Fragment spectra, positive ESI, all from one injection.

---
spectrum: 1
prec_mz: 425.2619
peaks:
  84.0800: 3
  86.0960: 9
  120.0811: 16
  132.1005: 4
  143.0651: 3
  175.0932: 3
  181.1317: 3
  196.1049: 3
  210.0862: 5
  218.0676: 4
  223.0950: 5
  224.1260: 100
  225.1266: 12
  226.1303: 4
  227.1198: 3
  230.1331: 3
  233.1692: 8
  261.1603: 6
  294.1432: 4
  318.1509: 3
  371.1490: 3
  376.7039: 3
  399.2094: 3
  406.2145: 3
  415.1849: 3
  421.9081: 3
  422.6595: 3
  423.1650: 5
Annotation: Tentative composition C20H38N2NaO6+. This ion alone may not settle the call. Confidence 0.89. Eluted at 165 s.
Peak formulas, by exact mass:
- m/z 224.1260 C10H19NNaO3+
- m/z 120.0811 C8H10N+
- m/z 86.0960 C5H12N+

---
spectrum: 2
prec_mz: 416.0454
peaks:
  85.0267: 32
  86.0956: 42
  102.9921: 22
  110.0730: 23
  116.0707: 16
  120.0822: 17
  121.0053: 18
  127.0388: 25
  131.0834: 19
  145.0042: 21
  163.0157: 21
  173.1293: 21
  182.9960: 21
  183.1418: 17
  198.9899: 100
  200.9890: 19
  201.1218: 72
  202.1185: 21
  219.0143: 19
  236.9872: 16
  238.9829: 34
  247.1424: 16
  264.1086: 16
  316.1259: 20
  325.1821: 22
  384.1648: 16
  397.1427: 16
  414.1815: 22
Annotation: Low-mass fragments fit 127.0388 C6H7O3+, 116.0707 C5H10NO2+. Formula: undetermined. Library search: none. Eluted at 139 s.

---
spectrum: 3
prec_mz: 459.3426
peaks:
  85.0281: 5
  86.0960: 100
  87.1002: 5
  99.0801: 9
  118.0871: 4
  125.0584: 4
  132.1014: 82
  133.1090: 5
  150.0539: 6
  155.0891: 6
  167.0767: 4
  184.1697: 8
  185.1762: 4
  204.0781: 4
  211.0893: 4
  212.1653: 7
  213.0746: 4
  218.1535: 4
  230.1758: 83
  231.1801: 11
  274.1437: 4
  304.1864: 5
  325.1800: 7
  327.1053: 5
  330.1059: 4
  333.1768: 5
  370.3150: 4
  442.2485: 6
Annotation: Tentative composition C24H47N2O6+. Confidence 0.54. Eluted at 193 s.
Peak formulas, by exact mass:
- m/z 230.1758 C12H24NO3+
- m/z 212.1653 C12H22NO2+
- m/z 184.1697 C11H22NO+
- m/z 132.1014 C6H14NO2+
- m/z 118.0871 C5H12NO2+
- m/z 99.0801 C6H11O+
- m/z 86.0960 C5H12N+
- m/z 85.0281 C4H5O2+

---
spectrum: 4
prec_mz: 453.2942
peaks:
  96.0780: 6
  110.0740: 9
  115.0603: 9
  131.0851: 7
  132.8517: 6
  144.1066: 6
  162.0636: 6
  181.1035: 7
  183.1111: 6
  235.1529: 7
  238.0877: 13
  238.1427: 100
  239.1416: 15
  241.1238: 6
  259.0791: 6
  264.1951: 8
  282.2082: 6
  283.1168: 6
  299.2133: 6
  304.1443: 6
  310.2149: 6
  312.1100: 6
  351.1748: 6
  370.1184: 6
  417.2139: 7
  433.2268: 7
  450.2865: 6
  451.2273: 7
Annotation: C22H42N2NaO6+; most likely C11H21NO3 as [2M+Na]+. No structure assigned. Class: Carboxylic acids and derivatives. This ion alone may not settle the call. Confidence 0.88. Eluted at 179 s.
Peak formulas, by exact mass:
- m/z 264.1951 C16H26NO2+ loss of C6H16NNaO4
- m/z 238.1427 C13H20NO3+
- m/z 183.1111 C7H16N2NaO2+
- m/z 131.0851 C10H11+
- m/z 96.0780 C4H11NNa+

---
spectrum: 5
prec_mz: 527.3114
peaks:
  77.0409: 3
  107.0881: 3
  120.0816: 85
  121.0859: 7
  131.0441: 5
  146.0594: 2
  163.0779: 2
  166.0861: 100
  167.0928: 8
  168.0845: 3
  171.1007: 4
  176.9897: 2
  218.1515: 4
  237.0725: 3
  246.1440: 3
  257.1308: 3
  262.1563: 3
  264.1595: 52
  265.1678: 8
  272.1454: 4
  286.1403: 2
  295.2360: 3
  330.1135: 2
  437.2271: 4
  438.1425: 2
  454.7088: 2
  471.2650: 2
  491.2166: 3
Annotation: [2M+H]+ of C15H21NO3; a weak lead is Phe-C6:0, CCCCCC(=O)NC(Cc1ccccc1)C(=O)O or something close to it. This ion alone may not settle the call. Confidence 0.62. Eluted at 196 s.
Peak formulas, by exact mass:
- m/z 264.1595 C15H22NO3+
- m/z 166.0861 C9H12NO2+
- m/z 120.0816 C8H10N+

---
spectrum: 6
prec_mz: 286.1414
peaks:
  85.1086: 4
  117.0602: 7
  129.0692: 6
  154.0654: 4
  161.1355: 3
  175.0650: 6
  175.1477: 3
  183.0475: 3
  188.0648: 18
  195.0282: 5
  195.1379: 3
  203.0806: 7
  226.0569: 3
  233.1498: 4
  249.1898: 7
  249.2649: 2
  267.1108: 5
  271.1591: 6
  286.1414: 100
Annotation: Ion formula C15H21NNaO3+; adduct and structure open. This ion alone may not settle the call. Eluted at 195 s.

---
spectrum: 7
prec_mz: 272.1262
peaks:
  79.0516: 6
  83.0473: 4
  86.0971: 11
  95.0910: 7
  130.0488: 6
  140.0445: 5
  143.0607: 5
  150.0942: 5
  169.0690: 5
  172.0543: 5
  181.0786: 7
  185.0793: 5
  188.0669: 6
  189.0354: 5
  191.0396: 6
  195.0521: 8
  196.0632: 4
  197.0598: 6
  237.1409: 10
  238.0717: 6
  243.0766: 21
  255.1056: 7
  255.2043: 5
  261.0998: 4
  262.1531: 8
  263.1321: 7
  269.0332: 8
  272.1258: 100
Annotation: Tentative composition C14H19NNaO3+. This ion alone may not settle the call. Eluted at 182 s.

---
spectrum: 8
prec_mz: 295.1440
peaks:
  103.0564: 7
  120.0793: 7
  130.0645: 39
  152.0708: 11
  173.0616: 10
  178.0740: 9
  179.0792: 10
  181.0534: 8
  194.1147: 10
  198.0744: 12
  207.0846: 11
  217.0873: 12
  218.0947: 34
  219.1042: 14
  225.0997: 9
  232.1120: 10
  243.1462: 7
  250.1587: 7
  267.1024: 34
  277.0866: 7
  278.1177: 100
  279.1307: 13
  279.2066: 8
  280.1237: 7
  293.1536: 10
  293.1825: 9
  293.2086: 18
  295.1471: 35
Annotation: Tentative composition C18H19N2O2+. Confidence 0.80. Eluted at 163 s.
Peak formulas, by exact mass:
- m/z 295.1471 C18H19N2O2+ precursor
- m/z 278.1177 C18H16NO2+ loss of NH3
- m/z 232.1120 C17H14N+ loss of CH5NO2
- m/z 219.1042 C16H13N+•
- m/z 152.0708 C8H10NO2+ loss of C10H9N
- m/z 130.0645 C9H8N+ loss of C9H11NO2

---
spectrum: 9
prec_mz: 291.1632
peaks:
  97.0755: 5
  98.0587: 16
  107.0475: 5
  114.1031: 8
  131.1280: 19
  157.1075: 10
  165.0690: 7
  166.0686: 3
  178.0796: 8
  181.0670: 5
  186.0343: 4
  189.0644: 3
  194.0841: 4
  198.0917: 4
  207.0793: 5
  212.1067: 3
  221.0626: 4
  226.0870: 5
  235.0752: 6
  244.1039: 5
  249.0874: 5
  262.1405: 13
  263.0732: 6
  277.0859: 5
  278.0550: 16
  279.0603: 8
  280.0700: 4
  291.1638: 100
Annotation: Low-mass fragments fit 97.0755 C5H9N2+. Formula: undetermined. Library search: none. Eluted at 146 s.

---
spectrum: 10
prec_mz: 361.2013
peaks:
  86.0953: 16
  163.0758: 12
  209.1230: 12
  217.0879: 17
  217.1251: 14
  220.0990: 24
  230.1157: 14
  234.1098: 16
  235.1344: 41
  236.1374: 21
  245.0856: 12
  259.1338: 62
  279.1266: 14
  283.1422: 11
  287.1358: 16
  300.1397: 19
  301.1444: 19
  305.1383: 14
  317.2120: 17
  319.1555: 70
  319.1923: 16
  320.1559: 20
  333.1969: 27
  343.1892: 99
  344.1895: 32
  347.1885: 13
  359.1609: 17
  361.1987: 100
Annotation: Mass differences fit C3H6 to 319.1555, CO2 to 317.2120, C4H8 to 305.1383. Formula: undetermined. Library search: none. Eluted at 176 s.

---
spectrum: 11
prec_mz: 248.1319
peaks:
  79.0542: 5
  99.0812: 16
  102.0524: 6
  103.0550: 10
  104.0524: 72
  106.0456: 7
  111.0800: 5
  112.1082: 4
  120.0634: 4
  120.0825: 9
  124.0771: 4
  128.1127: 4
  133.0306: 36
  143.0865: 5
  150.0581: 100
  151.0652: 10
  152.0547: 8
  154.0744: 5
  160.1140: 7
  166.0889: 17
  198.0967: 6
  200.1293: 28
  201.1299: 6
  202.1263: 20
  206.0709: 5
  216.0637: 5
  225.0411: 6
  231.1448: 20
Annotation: Mass differences fit CH2O2 to 202.1263, CH4S to 200.1293. Formula: undetermined. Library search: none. Eluted at 179 s.

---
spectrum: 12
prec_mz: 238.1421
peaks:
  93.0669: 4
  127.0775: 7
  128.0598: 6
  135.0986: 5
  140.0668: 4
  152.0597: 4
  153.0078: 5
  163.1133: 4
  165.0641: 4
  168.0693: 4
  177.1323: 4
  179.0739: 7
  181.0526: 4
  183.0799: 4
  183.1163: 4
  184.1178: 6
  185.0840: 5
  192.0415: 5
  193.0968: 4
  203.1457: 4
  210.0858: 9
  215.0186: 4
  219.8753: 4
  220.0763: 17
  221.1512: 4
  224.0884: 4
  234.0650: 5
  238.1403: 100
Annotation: Tentative composition C11H21NNaO3+. This ion alone may not settle the call. Eluted at 180 s.

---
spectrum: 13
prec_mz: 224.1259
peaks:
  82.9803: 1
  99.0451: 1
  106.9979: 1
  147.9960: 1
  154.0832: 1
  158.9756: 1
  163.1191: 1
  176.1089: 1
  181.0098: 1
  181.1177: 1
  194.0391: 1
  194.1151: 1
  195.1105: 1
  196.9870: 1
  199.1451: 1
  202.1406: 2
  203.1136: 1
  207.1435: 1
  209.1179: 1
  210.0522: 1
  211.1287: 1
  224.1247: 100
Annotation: Ion formula C10H19NNaO3+; adduct and structure open. This ion alone may not settle the call. Eluted at 168 s.

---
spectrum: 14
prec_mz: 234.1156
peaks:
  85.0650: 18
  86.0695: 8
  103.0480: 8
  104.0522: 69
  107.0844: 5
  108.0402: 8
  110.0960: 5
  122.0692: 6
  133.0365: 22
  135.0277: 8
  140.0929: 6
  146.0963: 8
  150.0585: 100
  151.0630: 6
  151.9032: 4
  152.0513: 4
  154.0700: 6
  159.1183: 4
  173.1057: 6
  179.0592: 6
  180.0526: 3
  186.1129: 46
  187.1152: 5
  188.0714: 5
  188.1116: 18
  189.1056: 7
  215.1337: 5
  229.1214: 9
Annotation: Tentative composition C10H20NO3S+. The call may need more than this one scan. Confidence 0.74. Eluted at 166 s.
Peak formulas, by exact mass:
- m/z 186.1129 C9H16NO3+ loss of CH4S
- m/z 150.0585 C5H12NO2S+ loss of C5H8O
- m/z 146.0963 C10H12N+ loss of H8O3S
- m/z 110.0960 C7H12N+ loss of C3H8O3S
- m/z 104.0522 C4H10NS+ loss of C6H10O3
- m/z 85.0650 C5H9O+ loss of C5H11NO2S

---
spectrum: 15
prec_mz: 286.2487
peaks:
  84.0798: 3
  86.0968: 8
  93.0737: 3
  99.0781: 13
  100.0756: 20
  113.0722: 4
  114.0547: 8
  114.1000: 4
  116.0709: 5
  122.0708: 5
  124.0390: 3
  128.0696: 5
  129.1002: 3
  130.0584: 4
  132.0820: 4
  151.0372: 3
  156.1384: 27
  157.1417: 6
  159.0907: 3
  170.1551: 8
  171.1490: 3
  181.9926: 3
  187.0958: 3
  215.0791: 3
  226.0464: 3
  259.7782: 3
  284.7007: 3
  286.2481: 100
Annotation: Low-mass fragments fit 171.1490 C9H19N2O+, 156.1384 C9H18NO+, 116.0709 C5H10NO2+, 114.0547 C5H8NO2+, 100.0756 C5H10NO+, 86.0968 C5H12N+. Often a marker: 86.0968 (leucine or isoleucine immonium); isomers are possible. Formula: undetermined. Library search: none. Eluted at 143 s.

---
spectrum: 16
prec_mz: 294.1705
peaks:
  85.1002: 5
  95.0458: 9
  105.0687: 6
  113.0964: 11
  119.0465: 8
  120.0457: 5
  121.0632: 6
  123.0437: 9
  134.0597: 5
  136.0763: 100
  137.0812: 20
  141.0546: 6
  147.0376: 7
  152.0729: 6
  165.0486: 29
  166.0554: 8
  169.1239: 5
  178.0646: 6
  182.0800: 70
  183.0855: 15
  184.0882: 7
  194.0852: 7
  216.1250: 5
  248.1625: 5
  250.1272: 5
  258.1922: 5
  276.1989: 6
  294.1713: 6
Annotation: Ion formula C16H24NO4+; adduct and structure open. Eluted at 181 s.

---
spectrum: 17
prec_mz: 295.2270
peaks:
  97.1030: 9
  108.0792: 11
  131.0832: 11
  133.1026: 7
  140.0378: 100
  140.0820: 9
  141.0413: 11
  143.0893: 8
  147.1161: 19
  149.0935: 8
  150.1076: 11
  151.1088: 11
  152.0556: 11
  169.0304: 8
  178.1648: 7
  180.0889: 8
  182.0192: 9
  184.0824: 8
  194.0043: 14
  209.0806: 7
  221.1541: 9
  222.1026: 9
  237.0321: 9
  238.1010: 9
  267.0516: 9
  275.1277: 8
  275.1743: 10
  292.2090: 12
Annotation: Tentative composition C18H31O3+. Much of the strong signal is not assigned to this ion. Eluted at 189 s.

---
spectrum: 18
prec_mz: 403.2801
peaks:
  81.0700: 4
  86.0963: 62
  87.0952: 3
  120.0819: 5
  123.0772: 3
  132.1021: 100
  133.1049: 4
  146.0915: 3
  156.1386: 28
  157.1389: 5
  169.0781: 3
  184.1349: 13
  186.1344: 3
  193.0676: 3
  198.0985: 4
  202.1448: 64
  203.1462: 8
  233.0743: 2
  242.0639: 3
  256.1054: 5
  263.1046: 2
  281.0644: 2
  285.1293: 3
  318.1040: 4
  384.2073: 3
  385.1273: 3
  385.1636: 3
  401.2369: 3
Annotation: Possibly a dimer of the ion at 202.1448. Low-mass fragments fit 156.1386 C9H18NO+, 132.1021 C6H14NO2+, 86.0963 C5H12N+. Often a marker: 86.0963 (leucine or isoleucine immonium); isomers are possible. Formula: undetermined. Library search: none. Eluted at 167 s.

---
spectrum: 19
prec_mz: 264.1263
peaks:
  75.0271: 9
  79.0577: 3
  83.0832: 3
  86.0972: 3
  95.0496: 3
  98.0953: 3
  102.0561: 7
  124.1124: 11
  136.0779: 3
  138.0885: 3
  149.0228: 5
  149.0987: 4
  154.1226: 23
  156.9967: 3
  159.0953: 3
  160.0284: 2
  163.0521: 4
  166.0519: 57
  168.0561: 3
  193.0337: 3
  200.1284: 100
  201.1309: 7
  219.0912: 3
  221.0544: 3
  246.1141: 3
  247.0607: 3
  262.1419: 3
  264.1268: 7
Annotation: C11H22NO4S+; most likely C11H21NO4S as [M+H]+. No structure assigned. A better scan would help confirm this. Confidence 0.74. Eluted at 146 s.
Possible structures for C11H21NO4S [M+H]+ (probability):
- 8% CC(C)CCC(=O)NC(CCS(C)=O)C(=O)O (in silico)
- 5% 2-(hexanoylamino)-4-methylsulfinylbutanoic acid, CCCCCC(=O)NC(CCS(C)=O)C(=O)O (in silico)
- 87% other
Peak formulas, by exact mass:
- m/z 264.1268 C11H22NO4S+ precursor
- m/z 200.1284 C10H18NO3+ loss of CH4OS
- m/z 154.1226 C9H16NO+ loss of C2H6O3S
- m/z 149.0987 C7H17OS+ loss of C4H5NO3
- m/z 124.1124 C8H14N+ loss of C3H8O4S
- m/z 75.0271 C3H7S+ loss of C8H15NO4

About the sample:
Organism or sample type: Homo sapiens
Mass spectrometer: maXis
Sample: material: feces; extract: methanol-water (1:1); method: reverse phase C18, ESI positive, maXis II; clinical group: healthy
Data set: twin study
Tags: fecal, NAFLD, twins
